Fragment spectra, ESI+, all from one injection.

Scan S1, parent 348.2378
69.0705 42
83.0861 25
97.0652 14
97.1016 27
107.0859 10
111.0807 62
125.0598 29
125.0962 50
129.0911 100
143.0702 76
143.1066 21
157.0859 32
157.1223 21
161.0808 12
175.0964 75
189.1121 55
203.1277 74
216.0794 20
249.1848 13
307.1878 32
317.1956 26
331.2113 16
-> Ion C17H34NO6+, likely [M+NH4]+ of C17H30O6; structure open. Estimated probability 0.74. RT = 579 s.
Annotated peaks: 331.2113 C17H31O6+ (loss of NH3) | 317.1956 C16H29O6+ (loss of CH5N) | 249.1848 C16H25O2+ (loss of CH9NO4) | 203.1277 C10H19O4+ | 189.1121 C9H17O4+ | 175.0964 C8H15O4+ | 161.0808 C7H13O4+ | 157.1223 C9H17O2+ | 157.0859 C8H13O3+ | 143.1066 C8H15O2+ | 143.0702 C7H11O3+ | 129.0911 C7H13O2+ | 125.0962 C8H13O+ | 125.0598 C7H9O2+ | 111.0807 C7H11O+ | 107.0859 C8H11+ | 97.1016 C7H13+ | 97.0652 C6H9O+ | 83.0861 C6H11+ | 69.0705 C5H9+

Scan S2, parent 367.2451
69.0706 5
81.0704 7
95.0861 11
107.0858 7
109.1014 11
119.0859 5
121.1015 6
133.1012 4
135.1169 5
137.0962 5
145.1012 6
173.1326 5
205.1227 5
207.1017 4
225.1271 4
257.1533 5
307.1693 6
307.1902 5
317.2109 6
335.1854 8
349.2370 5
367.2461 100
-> Ion C19H36NaO5+, likely [M+Na]+ of C19H36O5; structure open. This ion alone may not settle the call. Estimated probability 0.90. RT = 580 s.
Annotated peaks: 367.2461 C19H36NaO5+ (precursor) | 173.1326 C13H17+ | 145.1012 C11H13+ | 137.0962 C9H13O+ | 135.1169 C10H15+ | 133.1012 C10H13+ | 121.1015 C9H13+ | 119.0859 C9H11+ | 109.1014 C8H13+ | 107.0858 C8H11+ | 95.0861 C7H11+ | 81.0704 C6H9+ | 69.0706 C5H9+

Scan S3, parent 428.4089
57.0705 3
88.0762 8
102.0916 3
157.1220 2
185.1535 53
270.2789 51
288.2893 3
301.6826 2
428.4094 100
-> Best ion formula, uncertain: C26H54NO3+. Estimated probability 0.59. RT = 584 s.
Annotated peaks: 428.4094 C26H54NO3+ (precursor) | 288.2893 C17H38NO2+ | 270.2789 C17H36NO+ | 185.1535 C11H21O2+ | 157.1220 C9H17O2+ | 102.0916 C5H12NO+ | 88.0762 C4H10NO+ | 57.0705 C4H9+

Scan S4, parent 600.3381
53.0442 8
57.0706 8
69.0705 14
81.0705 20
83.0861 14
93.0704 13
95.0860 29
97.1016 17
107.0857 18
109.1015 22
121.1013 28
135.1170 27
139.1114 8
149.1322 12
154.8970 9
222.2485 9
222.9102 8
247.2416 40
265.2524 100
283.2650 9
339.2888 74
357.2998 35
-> A weak lead: SQMG 18:1, C27H50O11S, [M+NH4]+. Estimated probability 0.56. RT = 584 s.
Annotated peaks: 357.2998 C21H41O4+ | 265.2524 C18H33O+ | 247.2416 C18H31+ | 149.1322 C11H17+ | 139.1114 C9H15O+ | 135.1170 C10H15+ | 121.1013 C9H13+ | 109.1015 C8H13+ | 107.0857 C8H11+ | 97.1016 C7H13+ | 95.0860 C7H11+ | 93.0704 C7H9+ | 83.0861 C6H11+ | 81.0705 C6H9+ | 69.0705 C5H9+ | 57.0706 C4H9+

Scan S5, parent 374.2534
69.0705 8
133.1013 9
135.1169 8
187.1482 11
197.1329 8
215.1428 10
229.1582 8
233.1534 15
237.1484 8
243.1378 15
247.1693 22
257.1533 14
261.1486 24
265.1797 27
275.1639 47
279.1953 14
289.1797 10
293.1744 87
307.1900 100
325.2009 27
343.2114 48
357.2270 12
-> Ion C19H36NO6+, likely [M+NH4]+ of C19H32O6; structure open. Estimated probability 0.98. RT = 587 s.
Annotated peaks: 357.2270 C19H33O6+ (loss of NH3) | 343.2114 C18H31O6+ (loss of CH5N) | 325.2009 C18H29O5+ (loss of CH7NO) | 293.1744 C17H25O4+ (loss of C2H11NO2) | 289.1797 C18H25O3+ (loss of CH11NO3) | 279.1953 C17H27O3+ (loss of C2H9NO3) | 275.1639 C17H23O3+ (loss of C2H13NO3) | 265.1797 C16H25O3+ | 261.1486 C16H21O3+ | 257.1533 C17H21O2+ | 247.1693 C16H23O2+ | 243.1378 C16H19O2+ | 229.1582 C16H21O+ | 197.1329 C15H17+ | 187.1482 C14H19+ | 135.1169 C10H15+ | 133.1013 C10H13+ | 69.0705 C5H9+

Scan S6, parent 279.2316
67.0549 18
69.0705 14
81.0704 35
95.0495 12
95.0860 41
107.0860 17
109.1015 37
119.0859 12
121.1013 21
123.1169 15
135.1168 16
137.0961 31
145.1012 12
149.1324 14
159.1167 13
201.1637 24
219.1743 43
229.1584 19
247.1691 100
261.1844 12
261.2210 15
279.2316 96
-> The ion is C18H31O2+. Estimated probability 1.00. RT = 589 s.
Annotated peaks: 279.2316 C18H31O2+ (precursor) | 261.2210 C18H29O+ (loss of H2O) | 219.1743 C15H23O+ (loss of C3H8O) | 201.1637 C15H21+ (loss of C3H10O2) | 149.1324 C11H17+ | 145.1012 C11H13+ | 137.0961 C9H13O+ | 135.1168 C10H15+ | 123.1169 C9H15+ | 121.1013 C9H13+ | 119.0859 C9H11+ | 109.1015 C8H13+ | 107.0860 C8H11+ | 95.0860 C7H11+ | 95.0495 C6H7O+ | 81.0704 C6H9+ | 69.0705 C5H9+ | 67.0549 C5H7+

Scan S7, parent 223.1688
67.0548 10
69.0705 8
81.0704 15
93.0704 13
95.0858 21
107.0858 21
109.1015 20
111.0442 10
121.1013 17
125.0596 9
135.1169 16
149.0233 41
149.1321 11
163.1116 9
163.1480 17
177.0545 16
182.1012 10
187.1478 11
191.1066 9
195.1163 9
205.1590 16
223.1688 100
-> The ion is C14H23O2+. Estimated probability 1.00. RT = 594 s.
Annotated peaks: 223.1688 C14H23O2+ (precursor) | 205.1590 C14H21O+ (loss of H2O) | 187.1478 C14H19+ (loss of 2 H2O) | 163.1480 C12H19+ (loss of C2H4O2) | 163.1116 C11H15O+ (loss of C3H8O) | 149.1321 C11H17+ (loss of C3H6O2) | 135.1169 C10H15+ (loss of C4H8O2) | 125.0596 C7H9O2+ (loss of C7H14) | 121.1013 C9H13+ | 111.0442 C6H7O2+ | 109.1015 C8H13+ | 107.0858 C8H11+ | 95.0858 C7H11+ | 93.0704 C7H9+ | 81.0704 C6H9+ | 69.0705 C5H9+ | 67.0548 C5H7+

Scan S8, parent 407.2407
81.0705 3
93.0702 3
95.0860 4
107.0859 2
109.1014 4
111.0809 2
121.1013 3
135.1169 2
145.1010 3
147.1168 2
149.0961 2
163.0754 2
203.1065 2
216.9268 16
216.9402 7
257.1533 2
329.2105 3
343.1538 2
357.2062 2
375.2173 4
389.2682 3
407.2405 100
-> Fragments with one fitting formula: 149.0961 C10H13O+, 147.1168 C11H15+, 135.1169 C10H15+, 121.1013 C9H13+, 111.0809 C7H11O+, 109.1014 C8H13+, 107.0859 C8H11+, 95.0860 C7H11+, 93.0702 C7H9+, 81.0705 C6H9+. RT = 595 s

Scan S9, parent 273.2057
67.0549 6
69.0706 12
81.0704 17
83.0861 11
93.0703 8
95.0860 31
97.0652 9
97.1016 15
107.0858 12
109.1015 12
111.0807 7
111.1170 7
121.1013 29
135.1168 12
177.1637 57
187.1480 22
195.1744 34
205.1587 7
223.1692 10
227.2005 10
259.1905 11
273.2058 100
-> [M+H]+ of C15H28O4; a weak lead is 14-methoxy-14-oxotetradecanoic acid, COC(=O)CCCCCCCCCCCCC(=O)O or something close to it. Class: Fatty Acyls. Estimated probability 0.52. RT = 602 s.
Annotated peaks: 273.2058 C15H29O4+ (precursor) | 259.1905 C14H27O4+ (loss of CH2) | 227.2005 C14H27O2+ (loss of CH2O2) | 223.1692 C14H23O2+ (loss of CH6O2) | 205.1587 C14H21O+ (loss of CH8O3) | 195.1744 C13H23O+ (loss of C2H6O3) | 187.1480 C14H19+ (loss of CH10O4) | 177.1637 C13H21+ (loss of C2H8O4) | 135.1168 C10H15+ | 121.1013 C9H13+ | 111.1170 C8H15+ | 111.0807 C7H11O+ | 109.1015 C8H13+ | 107.0858 C8H11+ | 97.1016 C7H13+ | 97.0652 C6H9O+ | 95.0860 C7H11+ | 93.0703 C7H9+ | 83.0861 C6H11+ | 81.0704 C6H9+ | 69.0706 C5H9+ | 67.0549 C5H7+
Structure candidates for C15H28O4 [M+H]+, most likely first: 14-methoxy-14-oxotetradecanoic acid, COC(=O)CCCCCCCCCCCCC(=O)O: 43% | Pentadecanedioic acid, O=C(O)CCCCCCCCCCCCCC(=O)O: 6% | not listed: 51%

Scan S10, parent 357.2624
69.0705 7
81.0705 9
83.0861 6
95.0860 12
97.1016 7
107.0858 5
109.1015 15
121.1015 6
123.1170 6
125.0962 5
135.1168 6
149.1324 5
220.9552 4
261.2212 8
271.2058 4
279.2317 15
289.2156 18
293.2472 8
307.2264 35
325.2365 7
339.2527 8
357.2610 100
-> Losses from the precursor: H2O to 339.2527, CH4O to 325.2365, CH2O2 + H2O to 293.2472. Fragments with one fitting formula: 149.1324 C11H17+, 135.1168 C10H15+, 125.0962 C8H13O+, 123.1170 C9H15+, 121.1015 C9H13+, 109.1015 C8H13+, 107.0858 C8H11+, 97.1016 C7H13+, 95.0860 C7H11+, 83.0861 C6H11+, 81.0705 C6H9+, 69.0705 C5H9+. RT = 602 s

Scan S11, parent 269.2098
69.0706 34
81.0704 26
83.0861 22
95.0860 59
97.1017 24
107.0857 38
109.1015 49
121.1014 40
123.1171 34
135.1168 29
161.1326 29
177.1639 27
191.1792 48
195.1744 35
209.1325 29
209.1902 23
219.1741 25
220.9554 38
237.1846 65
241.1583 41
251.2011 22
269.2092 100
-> Losses from the precursor: H2O to 251.2011, CH4O to 237.1846, C2H4O2 to 209.1902. Fragments with one fitting formula: 135.1168 C10H15+, 123.1171 C9H15+, 121.1014 C9H13+, 109.1015 C8H13+, 107.0857 C8H11+, 97.1017 C7H13+, 95.0860 C7H11+, 83.0861 C6H11+, 81.0704 C6H9+. RT = 607 s

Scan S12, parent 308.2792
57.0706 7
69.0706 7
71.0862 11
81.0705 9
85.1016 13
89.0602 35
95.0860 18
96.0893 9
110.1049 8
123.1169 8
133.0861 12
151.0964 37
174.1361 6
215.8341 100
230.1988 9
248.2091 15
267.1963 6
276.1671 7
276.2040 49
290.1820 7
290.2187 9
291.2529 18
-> The ion is C16H38NO4+. This ion alone may not settle the call. RT = 608 s

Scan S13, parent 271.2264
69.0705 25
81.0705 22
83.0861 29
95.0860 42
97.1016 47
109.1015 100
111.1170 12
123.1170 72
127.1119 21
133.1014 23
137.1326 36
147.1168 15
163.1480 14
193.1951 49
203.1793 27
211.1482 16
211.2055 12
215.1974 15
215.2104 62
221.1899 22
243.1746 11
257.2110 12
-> Ion C16H31O3+, likely [M+H]+ of C16H30O3; structure open. Estimated probability 0.88. RT = 613 s.
Annotated peaks: 257.2110 C15H29O3+ (loss of CH2) | 221.1899 C15H25O+ (loss of CH6O2) | 211.2055 C14H27O+ (loss of C2H4O2) | 203.1793 C15H23+ (loss of CH8O3) | 193.1951 C14H25+ (loss of C2H6O3) | 147.1168 C11H15+ | 137.1326 C10H17+ | 133.1014 C10H13+ | 127.1119 C8H15O+ | 123.1170 C9H15+ | 111.1170 C8H15+ | 109.1015 C8H13+ | 97.1016 C7H13+ | 95.0860 C7H11+ | 83.0861 C6H11+ | 81.0705 C6H9+ | 69.0705 C5H9+

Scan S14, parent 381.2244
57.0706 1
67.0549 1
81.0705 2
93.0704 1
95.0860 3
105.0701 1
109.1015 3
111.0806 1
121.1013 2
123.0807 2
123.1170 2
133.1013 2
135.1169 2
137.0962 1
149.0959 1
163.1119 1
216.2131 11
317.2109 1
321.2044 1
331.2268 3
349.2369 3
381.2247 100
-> Ion C19H34NaO6+, likely [M+Na]+ of C19H34O6; structure open. This ion alone may not settle the call. Estimated probability 0.82. RT = 617 s.
Annotated peaks: 381.2247 C19H34NaO6+ (precursor) | 321.2044 C17H30NaO4+ (loss of C2H4O2) | 163.1119 C11H15O+ | 149.0959 C10H13O+ | 137.0962 C9H13O+ | 135.1169 C10H15+ | 133.1013 C10H13+ | 123.1170 C9H15+ | 123.0807 C8H11O+ | 121.1013 C9H13+ | 111.0806 C7H11O+ | 109.1015 C8H13+ | 105.0701 C8H9+ | 95.0860 C7H11+ | 93.0704 C7H9+ | 81.0705 C6H9+ | 67.0549 C5H7+ | 57.0706 C4H9+

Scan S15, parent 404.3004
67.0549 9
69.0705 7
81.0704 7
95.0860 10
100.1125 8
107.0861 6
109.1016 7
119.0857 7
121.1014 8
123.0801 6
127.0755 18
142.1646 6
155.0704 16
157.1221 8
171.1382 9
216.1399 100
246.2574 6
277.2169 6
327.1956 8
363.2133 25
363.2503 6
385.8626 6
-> Fragments with one fitting formula: 171.1382 C10H19O2+, 155.0704 C8H11O3+, 127.0755 C7H11O2+, 121.1014 C9H13+, 119.0857 C9H11+, 109.1016 C8H13+, 107.0861 C8H11+, 100.1125 C6H14N+, 95.0860 C7H11+, 81.0704 C6H9+. RT = 619 s

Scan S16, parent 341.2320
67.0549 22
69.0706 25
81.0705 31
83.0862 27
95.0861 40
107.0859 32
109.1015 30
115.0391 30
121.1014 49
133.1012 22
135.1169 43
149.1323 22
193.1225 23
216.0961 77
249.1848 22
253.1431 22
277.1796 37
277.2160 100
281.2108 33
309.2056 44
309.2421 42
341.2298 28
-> Best ion formula, uncertain: C19H33O5+. Estimated probability 0.84. RT = 619 s.
Annotated peaks: 341.2298 C19H33O5+ (precursor) | 281.2108 C17H29O3+ (loss of C2H4O2) | 277.2160 C18H29O2+ (loss of CH2O2 + H2O) | 277.1796 C17H25O3+ (loss of C2H8O2) | 253.1431 C14H21O4+ (loss of C5H12O) | 249.1848 C16H25O2+ (loss of C3H8O3) | 193.1225 C12H17O2+ | 149.1323 C11H17+ | 135.1169 C10H15+ | 133.1012 C10H13+ | 121.1014 C9H13+ | 115.0391 C5H7O3+ | 109.1015 C8H13+ | 107.0859 C8H11+ | 95.0861 C7H11+ | 83.0862 C6H11+ | 81.0705 C6H9+ | 69.0706 C5H9+ | 67.0549 C5H7+

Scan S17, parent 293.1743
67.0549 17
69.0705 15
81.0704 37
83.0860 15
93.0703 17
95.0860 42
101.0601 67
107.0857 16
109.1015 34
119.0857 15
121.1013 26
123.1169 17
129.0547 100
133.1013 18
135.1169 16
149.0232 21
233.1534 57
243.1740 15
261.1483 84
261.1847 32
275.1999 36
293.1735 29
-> Ion C17H25O4+, likely [M+H]+ of C17H24O4; structure open. A better scan would help confirm this. Estimated probability 0.81. RT = 623 s.
Annotated peaks: 293.1735 C17H25O4+ (precursor) | 261.1483 C16H21O3+ (loss of CH4O) | 233.1534 C15H21O2+ (loss of C2H4O2) | 149.0232 C8H5O3+ | 135.1169 C10H15+ | 133.1013 C10H13+ | 129.0547 C6H9O3+ | 123.1169 C9H15+ | 121.1013 C9H13+ | 119.0857 C9H11+ | 109.1015 C8H13+ | 107.0857 C8H11+ | 101.0601 C5H9O2+ | 95.0860 C7H11+ | 93.0703 C7H9+ | 83.0860 C6H11+ | 81.0704 C6H9+ | 69.0705 C5H9+ | 67.0549 C5H7+

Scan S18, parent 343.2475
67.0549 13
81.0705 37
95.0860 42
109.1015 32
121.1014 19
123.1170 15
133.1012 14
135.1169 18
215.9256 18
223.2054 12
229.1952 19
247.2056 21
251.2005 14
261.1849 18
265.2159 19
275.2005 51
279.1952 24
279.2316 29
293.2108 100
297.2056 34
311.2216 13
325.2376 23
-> Ion C19H35O5+, likely [M+H]+ of C19H34O5; structure open. Estimated probability 0.87. RT = 625 s.
Annotated peaks: 325.2376 C19H33O4+ (loss of H2O) | 311.2216 C18H31O4+ (loss of CH4O) | 293.2108 C18H29O3+ (loss of CH6O2) | 279.2316 C18H31O2+ (loss of CH2O2 + H2O) | 279.1952 C17H27O3+ (loss of C2H8O2) | 275.2005 C18H27O2+ (loss of CH8O3) | 265.2159 C17H29O2+ (loss of C2H6O3) | 261.1849 C17H25O2+ (loss of C2H10O3) | 251.2005 C16H27O2+ (loss of C3H8O3) | 247.2056 C17H27O+ (loss of C2H8O4) | 229.1952 C17H25+ | 223.2054 C15H27O+ | 135.1169 C10H15+ | 133.1012 C10H13+ | 123.1170 C9H15+ | 121.1014 C9H13+ | 109.1015 C8H13+ | 95.0860 C7H11+ | 81.0705 C6H9+ | 67.0549 C5H7+
Structure candidates for C19H34O5 [M+H]+, most likely first: 13-Hydroxy-9-methoxy-10-oxo-11-octadecenoic acid, CCCCCC(O)C=CC(=O)C(CCCCCCCC(=O)O)OC: 9% | not listed: 91%

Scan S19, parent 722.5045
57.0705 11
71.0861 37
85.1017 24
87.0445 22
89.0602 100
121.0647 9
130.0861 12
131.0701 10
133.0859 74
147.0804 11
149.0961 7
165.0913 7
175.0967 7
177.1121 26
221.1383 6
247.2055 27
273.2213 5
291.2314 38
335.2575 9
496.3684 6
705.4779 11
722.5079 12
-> [M+NH4]+ of C37H68O12; a weak lead is CCCCCCCCCc1ccc(OCCOCCOCCOCCOCCOCCOCCOCCOCCOCCOCCO)cc1 or something close to it. Class: Phenol ethers. Estimated probability 0.52. RT = 628 s.
Annotated peaks: 722.5079 C37H72NO12+ (precursor) | 705.4779 C37H69O12+ (loss of NH3) | 273.2213 C19H29O+ | 247.2055 C17H27O+ | 221.1383 C10H21O5+ | 177.1121 C8H17O4+ | 175.0967 C8H15O4+ | 165.0913 C10H13O2+ | 149.0961 C10H13O+ | 147.0804 C10H11O+ | 133.0859 C6H13O3+ | 131.0701 C6H11O3+ | 121.0647 C8H9O+ | 89.0602 C4H9O2+ | 87.0445 C4H7O2+ | 85.1017 C6H13+ | 71.0861 C5H11+ | 57.0705 C4H9+
Structure candidates for C37H68O12 [M+NH4]+, most likely first: CCCCCCCCCc1ccc(OCCOCCOCCOCCOCCOCCOCCOCCOCCOCCOCCO)cc1: 37% | CCCCCCC(C)(C)c1ccc(OCCOCCOCCOCCOCCOCCOCCOCCOCCOCCOCCO)cc1: 11% | CCC(C)CCC(CC)c1ccc(OCCOCCOCCOCCOCCOCCOCCOCCOCCOCCOCCO)cc1: 6% | not listed: 46%

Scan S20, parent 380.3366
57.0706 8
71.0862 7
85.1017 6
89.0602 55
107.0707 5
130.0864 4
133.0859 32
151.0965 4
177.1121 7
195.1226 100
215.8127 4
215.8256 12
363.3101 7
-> [M+NH4]+ of C20H42O5; a weak lead is 3,6,9,12-Tetraoxatetracosan-1-ol, CCCCCCCCCCCCOCCOCCOCCOCCO or something close to it. Class: Organooxygen compounds. Estimated probability 0.67. RT = 628 s.
Annotated peaks: 195.1226 C8H19O5+ | 151.0965 C6H15O4+ | 107.0707 C4H11O3+ | 85.1017 C6H13+ | 71.0862 C5H11+ | 57.0706 C4H9+
Structure candidates for C20H42O5 [M+NH4]+, most likely first: 3,6,9,12-Tetraoxatetracosan-1-ol, CCCCCCCCCCCCOCCOCCOCCOCCO: 67% | 2-[2-[2-(2-dodecan-2-yloxyethoxy)ethoxy]ethoxy]ethanol, CCCCCCCCCCC(C)OCCOCCOCCOCCO: 9% | 2-[2-[2-(2-dodecan-3-yloxyethoxy)ethoxy]ethoxy]ethanol, CCCCCCCCCC(CC)OCCOCCOCCOCCO: 6% | not listed: 18%

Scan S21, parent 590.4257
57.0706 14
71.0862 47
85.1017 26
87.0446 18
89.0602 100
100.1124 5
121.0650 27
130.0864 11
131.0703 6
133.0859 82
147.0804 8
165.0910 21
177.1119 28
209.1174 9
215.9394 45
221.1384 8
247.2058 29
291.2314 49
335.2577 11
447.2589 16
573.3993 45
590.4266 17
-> [M+NH4]+ of C31H56O9; a weak lead is CCCCCCCCCc1ccc(OCCOCCOCCOCCOCCOCCOCCOCCO)cc1 or something close to it. Class: Phenol ethers. Estimated probability 0.52. RT = 632 s.
Annotated peaks: 590.4266 C31H60NO9+ (precursor) | 573.3993 C31H57O9+ (loss of NH3) | 447.2589 C22H39O9+ | 247.2058 C17H27O+ | 209.1174 C12H17O3+ | 165.0910 C10H13O2+ | 147.0804 C10H11O+ | 131.0703 C6H11O3+ | 121.0650 C8H9O+ | 87.0446 C4H7O2+ | 85.1017 C6H13+ | 71.0862 C5H11+ | 57.0706 C4H9+
Structure candidates for C31H56O9 [M+NH4]+, most likely first: CCCCCCCCCc1ccc(OCCOCCOCCOCCOCCOCCOCCOCCO)cc1: 30% | CCCCCCC(C)(C)c1ccc(OCCOCCOCCOCCOCCOCCOCCOCCO)cc1: 20% | not listed: 50%

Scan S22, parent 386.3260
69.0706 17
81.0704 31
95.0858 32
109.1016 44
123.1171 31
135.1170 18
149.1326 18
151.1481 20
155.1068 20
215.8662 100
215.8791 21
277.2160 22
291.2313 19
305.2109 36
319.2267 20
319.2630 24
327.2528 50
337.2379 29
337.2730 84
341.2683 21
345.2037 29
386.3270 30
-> Best ion formula, uncertain: C22H44NO4+. Estimated probability 0.80. RT = 635 s.
Annotated peaks: 386.3270 C22H44NO4+ (precursor) | 341.2683 C20H37O4+ (loss of C2H7N) | 327.2528 C19H35O4+ (loss of C3H9N) | 319.2630 C21H35O2+ (loss of CH9NO2) | 155.1068 C9H15O2+ | 151.1481 C11H19+ | 149.1326 C11H17+ | 135.1170 C10H15+ | 123.1171 C9H15+ | 109.1016 C8H13+ | 95.0858 C7H11+ | 81.0704 C6H9+ | 69.0706 C5H9+

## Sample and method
Species named by the depositors: Synechococcus and Environmental
Mass spectrometer: Q-Exactive HF
Preparation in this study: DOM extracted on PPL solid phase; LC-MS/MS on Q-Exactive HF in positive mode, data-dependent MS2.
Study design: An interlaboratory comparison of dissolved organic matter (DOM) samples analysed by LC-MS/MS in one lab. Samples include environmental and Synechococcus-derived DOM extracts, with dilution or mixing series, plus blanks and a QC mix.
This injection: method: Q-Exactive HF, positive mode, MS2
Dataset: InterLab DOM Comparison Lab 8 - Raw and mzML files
Tags: InterLab DOM Samples
